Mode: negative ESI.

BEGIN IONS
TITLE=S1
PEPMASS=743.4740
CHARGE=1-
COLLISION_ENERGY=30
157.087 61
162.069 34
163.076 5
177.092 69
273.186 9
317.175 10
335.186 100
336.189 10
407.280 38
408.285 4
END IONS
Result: Ranked ion formulas (unconfirmed): C37H68N4O9P- (98% of fragment height). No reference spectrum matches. tR 734 s.

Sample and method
MS platform: Thermo Scientific Q Exactive Plus
